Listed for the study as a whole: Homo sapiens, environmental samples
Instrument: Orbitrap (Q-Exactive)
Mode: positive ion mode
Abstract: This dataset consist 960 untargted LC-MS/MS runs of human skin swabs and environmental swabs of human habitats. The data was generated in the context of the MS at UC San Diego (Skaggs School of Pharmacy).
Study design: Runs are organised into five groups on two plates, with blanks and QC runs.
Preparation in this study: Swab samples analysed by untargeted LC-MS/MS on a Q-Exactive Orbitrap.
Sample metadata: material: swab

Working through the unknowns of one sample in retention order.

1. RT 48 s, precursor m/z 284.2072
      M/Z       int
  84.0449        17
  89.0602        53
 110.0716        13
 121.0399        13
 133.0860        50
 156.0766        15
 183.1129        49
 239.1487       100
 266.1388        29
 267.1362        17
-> C12H30NO6+; most likely C12H26O6 as [M+NH4]+. No structure assigned. A better scan would help confirm this.
Candidates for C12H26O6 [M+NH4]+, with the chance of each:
  3,6,9,12,15-Pentaoxaheptadecan-1-ol, CCOCCOCCOCCOCCOCCO, p=0.44
  something else, p=0.56
Fragment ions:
  239.1487 = C10H23O6+ (loss of C2H7N)
  133.0860 = C6H13O3+ (loss of C6H17NO3)
  89.0602 = C4H9O2+ (loss of C8H21NO4)

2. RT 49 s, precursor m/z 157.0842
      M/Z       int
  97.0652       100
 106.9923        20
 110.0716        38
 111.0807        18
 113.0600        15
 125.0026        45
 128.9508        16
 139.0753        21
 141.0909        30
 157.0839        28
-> Best ion formula, uncertain: C6H14NaO3+. This spectrum alone may not be enough to confirm it.

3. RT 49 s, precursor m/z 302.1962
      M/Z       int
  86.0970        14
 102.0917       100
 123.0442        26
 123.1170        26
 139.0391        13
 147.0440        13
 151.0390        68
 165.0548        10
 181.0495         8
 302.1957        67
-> Tentatively CC1(C)CC(OC(=O)CCC(=O)O)CC(C)(C)N1CCO (C15H27NO5, [M+H]+).
Candidates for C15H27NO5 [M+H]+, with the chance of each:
  CC1(C)CC(OC(=O)CCC(=O)O)CC(C)(C)N1CCO, p=0.70
  something else, p=0.30
Fragment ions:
  302.1957 = precursor
  165.0548 = C9H9O3+ (loss of C6H19NO2)
  151.0390 = C8H7O3+ (loss of C7H21NO2)
  147.0440 = C9H7O2+ (loss of C6H21NO3)
  139.0391 = C7H7O3+ (loss of C8H21NO2)
  123.1170 = C9H15+ (loss of C6H13NO5)
  123.0442 = C7H7O2+ (loss of C8H21NO3)
  102.0917 = C5H12NO+
  86.0970 = C5H12N+

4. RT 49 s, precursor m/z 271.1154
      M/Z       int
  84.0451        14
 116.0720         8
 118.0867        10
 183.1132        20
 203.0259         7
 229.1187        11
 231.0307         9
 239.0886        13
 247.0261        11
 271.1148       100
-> Losses from the precursor: CH4O to 239.0886. Fragments with one fitting formula: 118.0867 C5H12NO2+, 84.0451 C4H6NO+. Possible markers: 84.0451 (glutamate or glutamine fragment).

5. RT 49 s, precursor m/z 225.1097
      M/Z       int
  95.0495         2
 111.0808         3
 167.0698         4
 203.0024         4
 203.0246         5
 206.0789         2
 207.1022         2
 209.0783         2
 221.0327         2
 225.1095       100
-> Fragments with one fitting formula: 111.0808 C7H11O+.

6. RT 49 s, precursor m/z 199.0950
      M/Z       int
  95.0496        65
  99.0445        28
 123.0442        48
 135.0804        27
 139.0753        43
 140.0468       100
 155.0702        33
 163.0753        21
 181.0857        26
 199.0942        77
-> Losses from the precursor: H2O to 181.0857, 2 H2O to 163.0753, C2H4O2 to 139.0753, CH2O2 + H2O to 135.0804. Fragments with one fitting formula: 123.0442 C7H7O2+, 99.0445 C5H7O2+, 95.0496 C6H7O+.

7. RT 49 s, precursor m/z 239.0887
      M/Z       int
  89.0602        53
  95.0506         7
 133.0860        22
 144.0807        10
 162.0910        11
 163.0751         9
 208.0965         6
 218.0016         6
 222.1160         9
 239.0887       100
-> C10H16NaO5+; most likely C10H16O5 as [M+Na]+. No structure assigned. A better scan would help confirm this.
Fragment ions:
  239.0887 = precursor
  163.0751 = C10H11O2+ (loss of H5NaO3)
  133.0860 = C6H13O3+ (loss of C4H3NaO2)
  89.0602 = C4H9O2+ (loss of C6H7NaO3)

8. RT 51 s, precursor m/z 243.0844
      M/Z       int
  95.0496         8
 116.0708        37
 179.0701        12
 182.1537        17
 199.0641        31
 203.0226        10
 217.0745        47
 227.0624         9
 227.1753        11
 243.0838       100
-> Not annotated.

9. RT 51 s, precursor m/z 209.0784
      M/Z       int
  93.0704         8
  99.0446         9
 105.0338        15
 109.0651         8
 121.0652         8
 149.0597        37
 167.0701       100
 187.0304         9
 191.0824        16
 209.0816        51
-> Fragments with one fitting formula: 109.0651 C7H9O+, 99.0446 C5H7O2+, 93.0704 C7H9+.

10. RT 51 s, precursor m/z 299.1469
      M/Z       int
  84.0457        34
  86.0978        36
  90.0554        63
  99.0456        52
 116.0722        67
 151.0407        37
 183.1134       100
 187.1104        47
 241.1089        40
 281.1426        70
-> Fragments with one fitting formula: 90.0554 C3H8NO2+.

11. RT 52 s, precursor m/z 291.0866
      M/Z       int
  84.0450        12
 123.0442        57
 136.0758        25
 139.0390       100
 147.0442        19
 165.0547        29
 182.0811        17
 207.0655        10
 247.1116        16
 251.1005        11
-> Tentatively epicatechin, Oc1cc(O)c2c(c1)OC(c1ccc(O)c(O)c1)C(O)C2 (C15H14O6, [M+H]+).
Candidates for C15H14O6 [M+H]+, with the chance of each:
  epicatechin, Oc1cc(O)c2c(c1)OC(c1ccc(O)c(O)c1)C(O)C2, p=0.59
  Oc1cc(O)c(CC2OC2c2ccc(O)c(O)c2)c(O)c1, p=0.03
  2-(2,3-dihydroxyphenyl)-3,4-dihydro-2H-chromene-3,5,7-triol, Oc1cc(O)c2c(c1)OC(c1cccc(O)c1O)C(O)C2, p=0.03
  something else, p=0.35
Fragment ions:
  207.0655 = C11H11O4+ (loss of C4H4O2)
  165.0547 = C9H9O3+ (loss of C6H6O3)
  147.0442 = C9H7O2+ (loss of C6H8O4)
  139.0390 = C7H7O3+ (loss of C8H8O3)
  123.0442 = C7H7O2+ (loss of C8H8O4)

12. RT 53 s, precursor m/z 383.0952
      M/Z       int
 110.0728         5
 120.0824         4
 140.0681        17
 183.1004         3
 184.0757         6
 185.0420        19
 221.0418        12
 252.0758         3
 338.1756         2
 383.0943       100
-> Losses from the precursor: C6H10O5 to 221.0418.

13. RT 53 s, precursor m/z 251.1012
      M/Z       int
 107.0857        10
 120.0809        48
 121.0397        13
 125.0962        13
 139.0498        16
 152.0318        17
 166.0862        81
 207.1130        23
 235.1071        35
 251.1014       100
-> Best ion formula, uncertain: C10H16N2NaO4+. A better scan would help confirm this.
Candidates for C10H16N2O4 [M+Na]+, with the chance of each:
  3-(3,6-dioxo-5-propan-2-ylpiperazin-2-yl)propanoic acid, CC(C)C1NC(=O)C(CCC(=O)O)NC1=O, p=0.20
  something else, p=0.80
Fragment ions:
  251.1014 = precursor
  166.0862 = C9H12NO2+ (loss of CH4NNaO2)
  152.0318 = C5H7NNaO3+ (loss of C5H9NO)
  139.0498 = C6H7N2O2+ (loss of C4H9NaO2)
  121.0397 = C6H5N2O+ (loss of C4H11NaO3)
  120.0809 = C8H10N+ (loss of C2H6NNaO4)
  107.0857 = C8H11+ (loss of C2H5N2NaO4)

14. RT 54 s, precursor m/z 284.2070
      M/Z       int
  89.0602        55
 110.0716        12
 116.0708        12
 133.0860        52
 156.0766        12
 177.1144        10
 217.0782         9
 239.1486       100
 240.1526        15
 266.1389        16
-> C12H30NO6+; most likely C12H26O6 as [M+NH4]+. No structure assigned. Likely class: Organooxygen compounds. A better scan would help confirm this.
Candidates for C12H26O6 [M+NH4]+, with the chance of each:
  3,6,9,12,15-Pentaoxaheptadecan-1-ol, CCOCCOCCOCCOCCOCCO, p=0.49
  something else, p=0.51
Fragment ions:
  239.1486 = C10H23O6+ (loss of C2H7N)
  133.0860 = C6H13O3+ (loss of C6H17NO3)
  89.0602 = C4H9O2+ (loss of C8H21NO4)

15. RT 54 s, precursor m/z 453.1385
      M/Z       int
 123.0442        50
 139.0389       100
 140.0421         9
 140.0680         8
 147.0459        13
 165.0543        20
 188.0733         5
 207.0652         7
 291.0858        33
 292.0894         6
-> [M+H]+ of C21H24O11; a weak lead is Catechin 7-O-glucopyranoside, OCC1OC(Oc2cc(O)c3c(c2)OC(c2ccc(O)c(O)c2)C(O)C3)C(O)C(O)C1O or something close to it.
Candidates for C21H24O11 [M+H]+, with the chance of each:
  Catechin 7-O-glucopyranoside, OCC1OC(Oc2cc(O)c3c(c2)OC(c2ccc(O)c(O)c2)C(O)C3)C(O)C(O)C1O, p=0.50
  Catechin-5-O-glucoside, OCC1OC(Oc2cc(O)cc3c2CC(O)C(c2ccc(O)c(O)c2)O3)C(O)C(O)C1O, p=0.17
  Catechin 4'-O-glucopyranoside, OCC1OC(Oc2ccc(C3Oc4cc(O)cc(O)c4CC3O)cc2O)C(O)C(O)C1O, p=0.07
  Catechin 3'-glucoside, OCC1OC(Oc2cc(C3Oc4cc(O)cc(O)c4CC3O)ccc2O)C(O)C(O)C1O, p=0.05
  something else, p=0.21
Fragment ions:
  291.0858 = C15H15O6+ (loss of C6H10O5)
  207.0652 = C11H11O4+
  165.0543 = C9H9O3+
  139.0389 = C7H7O3+
  123.0442 = C7H7O2+
